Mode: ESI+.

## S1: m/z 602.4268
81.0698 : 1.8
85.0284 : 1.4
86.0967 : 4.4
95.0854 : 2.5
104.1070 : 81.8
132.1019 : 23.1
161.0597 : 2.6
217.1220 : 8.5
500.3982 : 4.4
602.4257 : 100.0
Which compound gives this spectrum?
By mass alone: 132.1019 C6H14NO2+, 104.1070 C5H14NO+, 86.0967 C5H12N+. Candidate ion formulas, none certain: C32H60NO9+ (score 0.58, explains 81%). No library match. RT = 754 s

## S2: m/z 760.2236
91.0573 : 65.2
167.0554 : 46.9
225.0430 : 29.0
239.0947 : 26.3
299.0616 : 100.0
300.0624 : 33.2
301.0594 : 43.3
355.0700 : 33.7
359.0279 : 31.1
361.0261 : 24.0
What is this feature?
Likely siloxane background ion. RT = 777 s

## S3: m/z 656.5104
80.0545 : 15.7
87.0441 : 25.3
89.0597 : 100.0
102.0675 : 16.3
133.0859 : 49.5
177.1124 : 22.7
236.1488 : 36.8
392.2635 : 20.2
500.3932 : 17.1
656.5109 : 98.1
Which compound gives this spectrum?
Best ion formula, uncertain: C37H70NO8+. RT = 786 s.
Peak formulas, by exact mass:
  656.5109 precursor
  500.3932 C28H54NO6+ (C9H16O2 lost)
  392.2635 C19H38NO7+
  236.1488 C10H22NO5+
  87.0441 C4H7O2+

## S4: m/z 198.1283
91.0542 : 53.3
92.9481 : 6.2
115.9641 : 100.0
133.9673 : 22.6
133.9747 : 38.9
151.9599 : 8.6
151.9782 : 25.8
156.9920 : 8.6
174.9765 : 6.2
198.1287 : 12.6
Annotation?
Ion formula C14H16N+; adduct and structure open. Some main peaks are unassigned, so the spectrum may be mixed. RT = 787 s

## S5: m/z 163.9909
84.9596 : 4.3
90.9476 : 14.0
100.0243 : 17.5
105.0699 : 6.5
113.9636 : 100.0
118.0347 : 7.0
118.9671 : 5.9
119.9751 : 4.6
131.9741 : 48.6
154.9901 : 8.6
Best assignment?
Likely iron adduct ion: FeC5H6N3+. RT = 788 s

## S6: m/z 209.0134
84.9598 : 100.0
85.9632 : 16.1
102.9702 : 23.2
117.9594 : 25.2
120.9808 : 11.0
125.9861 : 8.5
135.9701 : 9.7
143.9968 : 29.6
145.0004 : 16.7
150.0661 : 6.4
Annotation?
Likely inorganic or metal-containing ion. RT = 788 s

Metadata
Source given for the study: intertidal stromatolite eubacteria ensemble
MS platform: Q Exactive
Study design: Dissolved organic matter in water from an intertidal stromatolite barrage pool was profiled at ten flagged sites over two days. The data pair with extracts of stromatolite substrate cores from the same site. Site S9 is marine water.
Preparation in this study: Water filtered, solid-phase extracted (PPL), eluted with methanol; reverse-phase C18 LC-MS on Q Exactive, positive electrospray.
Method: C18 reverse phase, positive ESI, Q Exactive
Setting: stromatolite barrage pool
Site: S7
Material: pool water (dissolved organic matter)
Extract: methanol (100%)
Study: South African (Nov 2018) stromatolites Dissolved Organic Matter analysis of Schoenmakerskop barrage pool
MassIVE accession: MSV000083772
